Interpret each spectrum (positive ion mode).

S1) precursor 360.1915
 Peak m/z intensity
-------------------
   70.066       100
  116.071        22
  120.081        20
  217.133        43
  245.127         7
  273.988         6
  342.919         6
[M+H]+ of C19H25N3O4; probably Pro-Phe-Pro, O=C(NC(Cc1ccccc1)C(=O)N1CCCC1C(=O)O)C1CCCN1 or a near isomer. Class: Polypeptides. Estimated probability 0.75. Retention 2.4 min.
Chance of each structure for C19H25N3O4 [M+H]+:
- Pro-Phe-Pro, O=C(NC(Cc1ccccc1)C(=O)N1CCCC1C(=O)O)C1CCCN1 0.75
- Phe-Pro-Pro, NC(Cc1ccccc1)C(=O)N1CCCC1C(=O)N1CCCC1C(=O)O 0.05
- something else 0.20
Peak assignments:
- m/z 217.133 C13H17N2O+
- m/z 120.081 C8H10N+
- m/z 116.071 C5H10NO2+
- m/z 70.066 C4H8N+

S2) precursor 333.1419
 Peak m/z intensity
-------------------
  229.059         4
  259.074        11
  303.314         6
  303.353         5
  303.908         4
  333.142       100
The ion is C15H22N2NaO5+. Another ion of the same compound would help confirm this. Retention 2.5 min.

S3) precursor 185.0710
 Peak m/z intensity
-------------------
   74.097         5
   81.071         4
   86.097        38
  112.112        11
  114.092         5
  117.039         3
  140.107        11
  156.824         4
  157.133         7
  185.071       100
By mass alone: 74.097 C4H12N+. No formula scored well. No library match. Retention 3.4 min.

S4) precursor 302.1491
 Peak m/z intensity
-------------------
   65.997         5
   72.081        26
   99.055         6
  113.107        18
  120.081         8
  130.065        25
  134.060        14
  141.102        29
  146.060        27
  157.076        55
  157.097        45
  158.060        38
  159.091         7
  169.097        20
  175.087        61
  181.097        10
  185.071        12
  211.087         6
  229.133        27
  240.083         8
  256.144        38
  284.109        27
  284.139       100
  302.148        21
Tentatively CC(C)C1NC(=O)C2CC3(O)c4ccccc4NC3N2C1=O or a related isomer (C16H19N3O3, [M+H]+). Estimated probability 0.60. Retention 2.4 min.
Chance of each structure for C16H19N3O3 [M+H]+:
- CC(C)C1NC(=O)C2CC3(O)c4ccccc4NC3N2C1=O 0.60
- something else 0.40
Peak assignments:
- m/z 302.148 precursor
- m/z 284.139 C16H18N3O2+ (H2O lost)
- m/z 256.144 C15H18N3O+ (CH2O2 lost)
- m/z 229.133 C14H17N2O+ (C2H3NO2 lost)
- m/z 211.087 C13H11N2O+ (C3H9NO2 lost)
- m/z 185.071 C11H9N2O+
- m/z 181.097 C9H13N2O2+
- m/z 175.087 C10H11N2O+
- m/z 169.097 C8H13N2O2+
- m/z 159.091 C10H11N2+
- m/z 158.060 C10H8NO+
- m/z 157.097 C7H13N2O2+
- m/z 157.076 C10H9N2+
- m/z 146.060 C9H8NO+
- m/z 141.102 C7H13N2O+
- m/z 134.060 C8H8NO+
- m/z 130.065 C9H8N+
- m/z 120.081 C8H10N+
- m/z 113.107 C6H13N2+
- m/z 99.055 C4H7N2O+
- m/z 72.081 C4H10N+
- m/z 65.997 C3NO+

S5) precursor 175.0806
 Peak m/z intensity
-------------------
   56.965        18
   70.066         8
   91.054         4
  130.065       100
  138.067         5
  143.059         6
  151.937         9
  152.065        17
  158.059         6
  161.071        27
No formula scored well. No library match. Retention 2.2 min.

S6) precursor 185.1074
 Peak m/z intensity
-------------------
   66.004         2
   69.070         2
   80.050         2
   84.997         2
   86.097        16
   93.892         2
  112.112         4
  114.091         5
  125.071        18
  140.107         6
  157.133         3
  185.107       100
Best ion formula, uncertain: C12H13N2+. Retention 3.9 min.

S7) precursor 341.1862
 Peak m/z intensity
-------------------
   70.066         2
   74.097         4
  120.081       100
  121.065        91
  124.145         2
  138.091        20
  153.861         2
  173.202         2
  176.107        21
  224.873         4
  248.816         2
Ion C20H25N2O3+, likely [M+H]+ of C20H24N2O3; structure open. Estimated probability 0.84. Retention 3.6 min.
Chance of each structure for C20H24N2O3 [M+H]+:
- CCC(=O)NC(Cc1ccccc1)C(=O)NCCc1ccc(O)cc1 (in silico) 0.20
- something else 0.80
Peak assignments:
- m/z 176.107 C11H14NO+
- m/z 138.091 C8H12NO+
- m/z 121.065 C8H9O+
- m/z 120.081 C8H10N+

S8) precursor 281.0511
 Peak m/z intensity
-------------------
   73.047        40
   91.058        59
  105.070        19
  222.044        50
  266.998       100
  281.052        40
Reads as siloxane background ion. This scan alone may not settle the call. Estimated probability 0.93. Retention 3.4 min.

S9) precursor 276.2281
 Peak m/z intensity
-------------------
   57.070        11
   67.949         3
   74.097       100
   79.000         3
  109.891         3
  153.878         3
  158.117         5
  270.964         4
By mass alone: 74.097 C4H12N+, 57.070 C4H9+. No formula scored well. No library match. Retention 1.8 min.

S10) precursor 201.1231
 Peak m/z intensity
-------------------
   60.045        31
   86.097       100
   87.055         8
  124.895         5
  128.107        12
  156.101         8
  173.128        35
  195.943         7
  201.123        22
Ion C9H17N2O3+, likely [M+H]+ of C9H16N2O3; structure open. Class: Carboxylic acids and derivatives. Estimated probability 0.86. Retention 2.1 min.
Chance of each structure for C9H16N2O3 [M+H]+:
- Cyclo-(Ile-Ser), CCC(C)C1NC(=O)C(CO)NC1=O 0.20
- CC(C)CC1N=C(O)C(CO)N=C1O 0.19
- something else 0.61
Peak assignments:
- m/z 201.123 precursor
- m/z 173.128 C8H17N2O2+ (CO lost)
- m/z 128.107 C7H14NO+ (C2H3NO2 lost)
- m/z 87.055 C3H7N2O+
- m/z 86.097 C5H12N+
- m/z 60.045 C2H6NO+

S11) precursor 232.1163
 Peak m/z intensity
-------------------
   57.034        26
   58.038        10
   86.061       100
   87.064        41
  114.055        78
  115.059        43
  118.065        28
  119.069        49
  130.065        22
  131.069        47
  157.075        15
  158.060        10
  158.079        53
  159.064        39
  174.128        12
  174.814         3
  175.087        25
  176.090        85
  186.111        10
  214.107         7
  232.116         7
The ion is C13H15N2O2+. The selected precursor is its M+1 isotope peak. Retention 3.0 min.

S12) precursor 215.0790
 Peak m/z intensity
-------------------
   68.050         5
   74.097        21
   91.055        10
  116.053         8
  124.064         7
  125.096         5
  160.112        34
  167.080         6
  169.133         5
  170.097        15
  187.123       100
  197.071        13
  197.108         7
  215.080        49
The ion is C10H12N2NaO2+. Another ion of the same compound would help confirm this. Much of the strong signal is not assigned to this ion. Retention 2.1 min.

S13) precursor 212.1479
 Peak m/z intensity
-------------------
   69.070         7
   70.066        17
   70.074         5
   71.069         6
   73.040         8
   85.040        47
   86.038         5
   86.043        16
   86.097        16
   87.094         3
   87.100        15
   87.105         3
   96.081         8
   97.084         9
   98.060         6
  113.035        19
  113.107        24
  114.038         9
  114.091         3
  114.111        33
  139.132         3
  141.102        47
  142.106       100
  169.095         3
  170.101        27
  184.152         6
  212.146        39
Best ion formula, uncertain: C11H19N2O2+. The selected precursor is its M+1 isotope peak. Retention 0.7 min.

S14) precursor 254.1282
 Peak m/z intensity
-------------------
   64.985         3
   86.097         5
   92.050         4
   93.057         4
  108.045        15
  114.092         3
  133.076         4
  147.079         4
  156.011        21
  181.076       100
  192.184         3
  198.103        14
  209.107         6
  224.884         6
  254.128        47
Ion C15H16N3O+, likely [M+H]+ of C15H15N3O; structure open. This scan alone may not settle the call. Estimated probability 0.81. Retention 2.5 min.
Chance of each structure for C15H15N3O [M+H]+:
- CCC(=O)NCc1nccc2c1[nH]c1ccccc12 (in silico) 0.14
- something else 0.86
Peak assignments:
- m/z 254.128 precursor
- m/z 209.107 C14H13N2+ (CH3NO lost)
- m/z 198.103 C12H12N3+ (C3H4O lost)
- m/z 181.076 C12H9N2+ (C3H7NO lost)
- m/z 133.076 C8H9N2+
- m/z 108.045 C6H6NO+

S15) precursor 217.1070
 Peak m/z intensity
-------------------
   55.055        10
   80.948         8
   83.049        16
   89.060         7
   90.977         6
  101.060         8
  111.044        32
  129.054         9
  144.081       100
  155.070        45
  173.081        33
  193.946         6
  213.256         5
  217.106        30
Best ion formula, uncertain: C10H17O5+. Estimated probability 0.61. Retention 3.5 min.
Peak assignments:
- m/z 217.106 precursor
- m/z 173.081 C8H13O4+ (C2H4O lost)
- m/z 155.070 C8H11O3+ (C2H6O2 lost)
- m/z 129.054 C6H9O3+ (C4H8O2 lost)
- m/z 111.044 C6H7O2+
- m/z 101.060 C5H9O2+
- m/z 89.060 C4H9O2+
- m/z 83.049 C5H7O+
- m/z 55.055 C4H7+

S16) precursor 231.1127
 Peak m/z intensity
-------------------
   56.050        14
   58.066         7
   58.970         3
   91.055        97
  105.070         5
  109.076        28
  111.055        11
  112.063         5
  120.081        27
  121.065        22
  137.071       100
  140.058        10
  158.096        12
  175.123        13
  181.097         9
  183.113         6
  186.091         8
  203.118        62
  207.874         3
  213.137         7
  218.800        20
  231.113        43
Ion C13H15N2O2+, likely [M+H]+ of C13H14N2O2; structure open. Estimated probability 0.71. Retention 2.5 min.
Chance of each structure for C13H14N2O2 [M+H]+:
- 6-benzyl-4,7-diazaspiro[2.5]octane-5,8-dione, O=C1NC2(CC2)C(=O)NC1Cc1ccccc1 0.11
- 3-benzyl-6-ethylidenepiperazine-2,5-dione, CC=C1NC(=O)C(Cc2ccccc2)NC1=O (in silico) 0.08
- Streptodiketopiperazine B, C=C1NC(=O)C(Cc2ccccc2)N(C)C1=O 0.03
- something else 0.78
Peak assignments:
- m/z 231.113 precursor
- m/z 203.118 C12H15N2O+ (CO lost)
- m/z 186.091 C12H12NO+ (CH3NO lost)
- m/z 181.097 C9H13N2O2+ (C4H2 lost)
- m/z 175.123 C11H15N2+ (C2O2 lost)
- m/z 158.096 C11H12N+ (C2H3NO2 lost)
- m/z 137.071 C7H9N2O+ (C6H6O lost)
- m/z 121.065 C8H9O+
- m/z 120.081 C8H10N+
- m/z 111.055 C5H7N2O+
- m/z 109.076 C6H9N2+
- m/z 105.070 C8H9+
- m/z 91.055 C7H7+
- m/z 58.066 C3H8N+
- m/z 56.050 C3H6N+

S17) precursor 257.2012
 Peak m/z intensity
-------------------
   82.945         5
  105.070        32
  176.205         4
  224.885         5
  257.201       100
Ion C17H25N2+, likely [M+H]+ of C17H24N2; structure open. Estimated probability 0.79. Retention 3.7 min.
Peak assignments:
- m/z 257.201 precursor
- m/z 105.070 C8H9+

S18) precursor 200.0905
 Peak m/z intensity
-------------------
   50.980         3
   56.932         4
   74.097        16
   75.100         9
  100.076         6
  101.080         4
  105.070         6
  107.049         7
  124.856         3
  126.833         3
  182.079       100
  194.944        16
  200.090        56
Best ion formula, uncertain: C12H11N2O+. The selected precursor is its M+1 isotope peak. Retention 2.1 min.

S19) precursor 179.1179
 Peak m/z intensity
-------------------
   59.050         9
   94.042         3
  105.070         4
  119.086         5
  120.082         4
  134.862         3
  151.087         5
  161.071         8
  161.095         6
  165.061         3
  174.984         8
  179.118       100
Best ion formula, uncertain: C10H15N2O+. Retention 0.6 min.

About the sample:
Sample origin: Bacillus subtilis
Acquired on: Q Exactive HF
Preparation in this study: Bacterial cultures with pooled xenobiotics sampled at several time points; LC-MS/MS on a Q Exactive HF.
Time: time point 9
Method: Q Exactive HF
Study: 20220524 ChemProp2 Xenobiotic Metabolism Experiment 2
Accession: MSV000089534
